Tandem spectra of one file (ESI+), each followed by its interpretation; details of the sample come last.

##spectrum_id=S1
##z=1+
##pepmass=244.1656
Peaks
(244.166) 999 (precursor);
(226.156) 375 (C11H20N3O2+);
(87.044) 108 (C4H7O2+);
(227.022) 86;
(201.045) 70;
(156.866) 66;
(165.023) 59;
(83.049) 56 (C5H7O+)
-> Best ion formula, uncertain: C11H22N3O3+. Confidence 0.51. tR 1.8 min.

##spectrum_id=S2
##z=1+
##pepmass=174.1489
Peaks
(156.138) 999 (C9H18NO+);
(174.149) 325 (precursor);
(146.060) 281;
(69.070) 150 (C5H9+);
(121.101) 70 (C9H13+);
(97.101) 64 (C7H13+);
(157.142) 53;
(97.065) 49 (C6H9O+);
(156.102) 48;
(95.086) 48 (C7H11+);
(93.070) 43 (C7H9+)
-> Tentatively 9-aminononanoic acid, NCCCCCCCCC(=O)O (C9H19NO2, [M+H]+). Confidence 0.64. tR 1.7 min.
Ranked candidates for C9H19NO2 [M+H]+: 9-aminononanoic acid, NCCCCCCCCC(=O)O, p=0.64; not listed, p=0.36

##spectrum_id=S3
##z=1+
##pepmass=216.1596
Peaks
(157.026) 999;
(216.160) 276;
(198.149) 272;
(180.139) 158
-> Best ion formula, uncertain: C11H22NO3+. Much of the strong signal is not assigned to this ion. tR 2.0 min.

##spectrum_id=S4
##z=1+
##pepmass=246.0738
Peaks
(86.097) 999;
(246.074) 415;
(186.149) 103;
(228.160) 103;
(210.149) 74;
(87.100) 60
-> Tentative formulas, best first: C6H17NO7P+, score 0.31. Fragments with one fitting formula: 86.097 C5H12N+. Often a marker: 86.097 (leucine or isoleucine immonium); isomers are possible. tR 1.9 min.

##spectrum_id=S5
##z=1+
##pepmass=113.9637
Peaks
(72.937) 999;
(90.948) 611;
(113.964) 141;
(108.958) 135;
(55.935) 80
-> Reads as iron adduct ion (FeC2H4NO+). Confidence 0.97. tR 1.6 min.

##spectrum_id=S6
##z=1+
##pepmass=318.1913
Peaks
(258.170) 999 (C13H24NO4+);
(318.191) 861 (precursor);
(254.138) 249 (C13H20NO4+);
(100.076) 137 (C5H10NO+);
(222.149) 121 (C13H20NO2+);
(123.081) 116 (C8H11O+);
(101.060) 97 (C5H9O2+);
(212.129) 81 (C11H18NO3+);
(194.118) 73;
(210.149) 61 (C12H20NO2+);
(158.118) 57 (C8H16NO2+);
(272.149) 54 (C13H22NO5+);
(71.050) 52 (C4H7O+);
(123.044) 51 (C7H7O2+);
(259.174) 48;
(219.113) 47;
(84.081) 41 (C5H10N+)
-> Best ion formula, uncertain: C15H28NO6+. Confidence 0.69. tR 2.2 min.

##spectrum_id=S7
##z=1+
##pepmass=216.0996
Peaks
(157.026) 999 (C8H6NaO2+);
(216.100) 190 (precursor);
(144.081) 101 (C10H10N+);
(69.911) 60;
(107.049) 58 (C7H7O+);
(134.976) 56
-> Likely formula C11H15NO2 ([M+Na]+, ion C11H15NNaO2+). Confidence 0.88. tR 1.8 min.

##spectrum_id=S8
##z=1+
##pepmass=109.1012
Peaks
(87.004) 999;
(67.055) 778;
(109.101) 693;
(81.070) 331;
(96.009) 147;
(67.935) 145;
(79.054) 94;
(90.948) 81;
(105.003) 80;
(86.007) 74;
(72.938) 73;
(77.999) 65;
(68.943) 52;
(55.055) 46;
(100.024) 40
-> Ion formula C8H13+; adduct and structure open. A better scan would help confirm this. tR 2.1 min.

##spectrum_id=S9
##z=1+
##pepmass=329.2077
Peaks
(329.208) 999 (precursor);
(101.060) 225 (C5H9O2+);
(123.044) 137 (C7H7O2+);
(161.059) 82 (C10H9O2+);
(317.165) 50;
(59.087) 42
-> Best ion formula, uncertain: C16H29N2O5+. A better scan would help confirm this. Confidence 0.69. tR 2.1 min.
Ranked candidates for C16H28N2O5 [M+H]+: CC(C)CC(NC(=O)OC(C)(C)C)C(=O)N1CCCC1C(=O)O, p=0.17; not listed, p=0.83

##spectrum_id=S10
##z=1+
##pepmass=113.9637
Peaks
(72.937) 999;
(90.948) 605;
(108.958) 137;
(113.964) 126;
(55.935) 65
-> Reads as iron adduct ion (FeC2H4NO+). Confidence 0.97. tR 2.1 min.

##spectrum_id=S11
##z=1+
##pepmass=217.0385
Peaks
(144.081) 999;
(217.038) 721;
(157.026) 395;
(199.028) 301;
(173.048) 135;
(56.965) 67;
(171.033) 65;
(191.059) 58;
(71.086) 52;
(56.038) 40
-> Losses from the precursor: H2O to 199.028, CO2 to 173.048. tR 1.6 min.

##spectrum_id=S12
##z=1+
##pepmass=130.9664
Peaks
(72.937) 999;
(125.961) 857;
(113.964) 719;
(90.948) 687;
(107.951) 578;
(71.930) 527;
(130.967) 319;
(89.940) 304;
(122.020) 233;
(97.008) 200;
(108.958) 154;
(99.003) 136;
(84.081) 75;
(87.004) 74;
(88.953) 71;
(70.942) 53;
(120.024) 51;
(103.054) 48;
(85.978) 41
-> Reads as iron adduct ion (FeC2H5NO2+). Confidence 0.97. tR 1.8 min.

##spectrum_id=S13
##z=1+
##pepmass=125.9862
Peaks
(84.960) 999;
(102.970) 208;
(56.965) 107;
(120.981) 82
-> Reads as calcium adduct ion (CaC3H4NO2+). Confidence 0.65. tR 1.8 min.

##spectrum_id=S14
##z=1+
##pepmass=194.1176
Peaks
(194.118) 999 (precursor);
(135.044) 628 (C8H7O2+);
(58.066) 189 (C3H8N+);
(84.960) 72;
(107.049) 42 (C7H7O+);
(136.048) 34;
(91.054) 26 (C7H7+)
-> Tentatively (4-carboxyphenyl)methyl-trimethylazanium, C[N+](C)(C)Cc1ccc(C(=O)O)cc1 (C11H16NO2, [M]+). Confidence 0.56. tR 2.1 min.
Ranked candidates for C11H16NO2 [M]+: (4-carboxyphenyl)methyl-trimethylazanium, C[N+](C)(C)Cc1ccc(C(=O)O)cc1, p=0.56; (3-carboxyphenyl)methyl-trimethylazanium, C[N+](C)(C)Cc1cccc(C(=O)O)c1, p=0.06; not listed, p=0.38

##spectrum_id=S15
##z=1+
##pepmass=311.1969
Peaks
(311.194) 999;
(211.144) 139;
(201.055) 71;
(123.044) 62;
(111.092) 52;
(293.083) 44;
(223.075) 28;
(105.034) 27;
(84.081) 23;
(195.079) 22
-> Fragments with one fitting formula: 123.044 C7H7O2+, 111.092 C6H11N2+, 84.081 C5H10N+. Often a marker: 84.081 (lysine or pipecolate immonium); isomers are possible. tR 2.2 min.

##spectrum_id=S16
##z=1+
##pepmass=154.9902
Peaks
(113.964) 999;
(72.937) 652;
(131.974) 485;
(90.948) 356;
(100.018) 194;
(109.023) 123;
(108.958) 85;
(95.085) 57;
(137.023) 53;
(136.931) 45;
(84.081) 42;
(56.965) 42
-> Likely inorganic or metal-containing ion. Confidence 0.80. tR 1.8 min.

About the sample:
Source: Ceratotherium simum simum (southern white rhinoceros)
Mass spectrometer: Q Exactive
Preparation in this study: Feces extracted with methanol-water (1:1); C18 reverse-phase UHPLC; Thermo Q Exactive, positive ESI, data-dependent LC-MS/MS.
Extract: methanol-water (1:1)
Latitude and longitude as deposited: 32.88 N, 117.23 W
Method: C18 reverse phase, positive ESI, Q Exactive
Health: healthy
Setting: zoo
Sex: female
Material: feces
Dataset: SD Zoo - Rhino fecal samples 2019
Repository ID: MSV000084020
